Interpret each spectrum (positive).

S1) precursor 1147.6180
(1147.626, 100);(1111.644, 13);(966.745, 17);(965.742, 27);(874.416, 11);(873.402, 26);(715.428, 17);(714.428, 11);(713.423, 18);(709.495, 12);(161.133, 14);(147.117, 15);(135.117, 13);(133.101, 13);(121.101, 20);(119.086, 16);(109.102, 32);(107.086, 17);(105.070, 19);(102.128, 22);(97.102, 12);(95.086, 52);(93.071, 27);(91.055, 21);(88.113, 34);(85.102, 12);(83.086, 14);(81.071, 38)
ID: Mass differences fit HCl to 1111.644. By mass alone: 135.117 C10H15+, 133.101 C10H13+, 121.101 C9H13+, 119.086 C9H11+, 109.102 C8H13+, 107.086 C8H11+, 105.070 C8H9+, 102.128 C6H16N+, 97.102 C7H13+, 95.086 C7H11+, 93.071 C7H9+, 91.055 C7H7+, 88.113 C5H14N+, 85.102 C6H13+, 83.086 C6H11+, 81.071 C6H9+. Often a marker: 91.055 (benzyl or tropylium); isomers are possible. Elutes at 879 s.

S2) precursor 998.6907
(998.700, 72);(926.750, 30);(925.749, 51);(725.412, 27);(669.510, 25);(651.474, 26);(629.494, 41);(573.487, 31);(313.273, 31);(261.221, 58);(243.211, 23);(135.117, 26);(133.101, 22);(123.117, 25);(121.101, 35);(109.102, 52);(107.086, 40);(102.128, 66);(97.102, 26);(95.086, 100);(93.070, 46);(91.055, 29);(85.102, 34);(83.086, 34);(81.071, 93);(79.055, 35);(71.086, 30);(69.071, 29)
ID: By mass alone: 135.117 C10H15+, 123.117 C9H15+, 121.101 C9H13+, 109.102 C8H13+, 107.086 C8H11+, 102.128 C6H16N+, 97.102 C7H13+, 95.086 C7H11+, 93.070 C7H9+, 91.055 C7H7+, 85.102 C6H13+, 83.086 C6H11+, 81.071 C6H9+, 79.055 C6H7+, 71.086 C5H11+, 69.071 C5H9+. Often a marker: 91.055 (benzyl or tropylium); isomers are possible. Elutes at 879 s.

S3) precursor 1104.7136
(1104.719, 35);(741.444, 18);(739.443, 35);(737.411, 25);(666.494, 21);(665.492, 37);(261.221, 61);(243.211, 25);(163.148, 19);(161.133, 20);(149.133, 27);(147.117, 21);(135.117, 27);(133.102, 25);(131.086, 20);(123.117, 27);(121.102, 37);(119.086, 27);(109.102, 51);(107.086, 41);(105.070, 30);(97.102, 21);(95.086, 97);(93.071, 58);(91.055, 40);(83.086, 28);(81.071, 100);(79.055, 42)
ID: By mass alone: 161.133 C12H17+, 147.117 C11H15+, 135.117 C10H15+, 133.102 C10H13+, 131.086 C10H11+, 123.117 C9H15+, 121.102 C9H13+, 119.086 C9H11+, 109.102 C8H13+, 107.086 C8H11+, 105.070 C8H9+, 97.102 C7H13+, 95.086 C7H11+, 93.071 C7H9+, 91.055 C7H7+, 83.086 C6H11+, 81.071 C6H9+, 79.055 C6H7+. Often a marker: 91.055 (benzyl or tropylium); isomers are possible. Elutes at 879 s.

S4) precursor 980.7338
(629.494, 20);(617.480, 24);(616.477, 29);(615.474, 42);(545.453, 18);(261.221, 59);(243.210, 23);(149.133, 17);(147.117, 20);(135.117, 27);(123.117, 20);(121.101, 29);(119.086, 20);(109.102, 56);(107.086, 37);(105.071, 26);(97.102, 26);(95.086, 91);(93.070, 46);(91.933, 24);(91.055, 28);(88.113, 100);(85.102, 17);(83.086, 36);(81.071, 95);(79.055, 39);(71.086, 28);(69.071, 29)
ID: By mass alone: 149.133 C11H17+, 135.117 C10H15+, 121.101 C9H13+, 119.086 C9H11+, 109.102 C8H13+, 107.086 C8H11+, 105.071 C8H9+, 97.102 C7H13+, 95.086 C7H11+, 93.070 C7H9+, 91.055 C7H7+, 88.113 C5H14N+, 85.102 C6H13+, 83.086 C6H11+, 81.071 C6H9+, 79.055 C6H7+, 71.086 C5H11+, 69.071 C5H9+. Often a marker: 91.055 (benzyl or tropylium); isomers are possible. Elutes at 880 s.

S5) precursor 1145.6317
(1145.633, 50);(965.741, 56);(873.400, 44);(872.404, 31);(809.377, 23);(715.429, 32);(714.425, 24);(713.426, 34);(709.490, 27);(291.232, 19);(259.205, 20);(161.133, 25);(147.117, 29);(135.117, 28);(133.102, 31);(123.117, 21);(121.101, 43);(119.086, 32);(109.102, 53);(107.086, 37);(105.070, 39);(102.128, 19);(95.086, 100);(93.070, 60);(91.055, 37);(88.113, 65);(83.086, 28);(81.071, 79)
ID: By mass alone: 135.117 C10H15+, 133.102 C10H13+, 123.117 C9H15+, 121.101 C9H13+, 119.086 C9H11+, 109.102 C8H13+, 107.086 C8H11+, 105.070 C8H9+, 102.128 C6H16N+, 95.086 C7H11+, 93.070 C7H9+, 91.055 C7H7+, 88.113 C5H14N+, 83.086 C6H11+, 81.071 C6H9+. Often a marker: 91.055 (benzyl or tropylium); isomers are possible. Elutes at 880 s.

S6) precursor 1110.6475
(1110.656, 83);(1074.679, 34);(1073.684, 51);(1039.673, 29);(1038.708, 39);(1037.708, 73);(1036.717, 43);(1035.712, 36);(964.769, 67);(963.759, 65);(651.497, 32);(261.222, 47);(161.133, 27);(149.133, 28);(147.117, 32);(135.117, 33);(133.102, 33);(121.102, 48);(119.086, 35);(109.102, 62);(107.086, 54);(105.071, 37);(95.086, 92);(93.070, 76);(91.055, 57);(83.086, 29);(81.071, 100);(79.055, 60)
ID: Mass differences fit HCl to 1074.679. By mass alone: 161.133 C12H17+, 133.102 C10H13+, 121.102 C9H13+, 119.086 C9H11+, 109.102 C8H13+, 107.086 C8H11+, 105.071 C8H9+, 95.086 C7H11+, 93.070 C7H9+, 91.055 C7H7+, 83.086 C6H11+, 81.071 C6H9+, 79.055 C6H7+. Often a marker: 91.055 (benzyl or tropylium); isomers are possible. Elutes at 880 s.

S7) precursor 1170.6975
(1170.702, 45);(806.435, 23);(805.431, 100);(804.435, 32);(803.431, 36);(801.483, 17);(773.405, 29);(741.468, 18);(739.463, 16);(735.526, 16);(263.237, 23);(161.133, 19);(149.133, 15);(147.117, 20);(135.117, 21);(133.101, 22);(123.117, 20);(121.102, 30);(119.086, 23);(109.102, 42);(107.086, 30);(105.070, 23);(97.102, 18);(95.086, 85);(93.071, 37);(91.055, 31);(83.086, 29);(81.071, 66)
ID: By mass alone: 149.133 C11H17+, 133.101 C10H13+, 123.117 C9H15+, 121.102 C9H13+, 119.086 C9H11+, 109.102 C8H13+, 107.086 C8H11+, 105.070 C8H9+, 97.102 C7H13+, 95.086 C7H11+, 93.071 C7H9+, 91.055 C7H7+, 83.086 C6H11+, 81.071 C6H9+. Often a marker: 91.055 (benzyl or tropylium); isomers are possible. Elutes at 881 s.

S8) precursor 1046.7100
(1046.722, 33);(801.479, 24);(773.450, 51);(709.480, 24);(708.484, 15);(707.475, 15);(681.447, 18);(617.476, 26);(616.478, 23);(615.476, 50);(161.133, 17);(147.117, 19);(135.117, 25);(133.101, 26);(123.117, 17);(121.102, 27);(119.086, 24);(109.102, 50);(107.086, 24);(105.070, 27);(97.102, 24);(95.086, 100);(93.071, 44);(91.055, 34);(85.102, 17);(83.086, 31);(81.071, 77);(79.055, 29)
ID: By mass alone: 135.117 C10H15+, 133.101 C10H13+, 123.117 C9H15+, 121.102 C9H13+, 119.086 C9H11+, 109.102 C8H13+, 107.086 C8H11+, 105.070 C8H9+, 97.102 C7H13+, 95.086 C7H11+, 93.071 C7H9+, 91.055 C7H7+, 85.102 C6H13+, 83.086 C6H11+, 81.071 C6H9+, 79.055 C6H7+. Often a marker: 91.055 (benzyl or tropylium); isomers are possible. Elutes at 881 s.

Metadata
Sample origin: Homo sapiens
Mass spectrometer: Q-Exactive
Preparation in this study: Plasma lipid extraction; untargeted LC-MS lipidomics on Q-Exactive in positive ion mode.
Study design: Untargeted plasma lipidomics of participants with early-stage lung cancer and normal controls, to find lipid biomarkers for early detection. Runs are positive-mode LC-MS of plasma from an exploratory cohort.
Method: positive mode LC-MS, Q-Exactive
Material: plasma
Clinical group: early-stage lung cancer
Study: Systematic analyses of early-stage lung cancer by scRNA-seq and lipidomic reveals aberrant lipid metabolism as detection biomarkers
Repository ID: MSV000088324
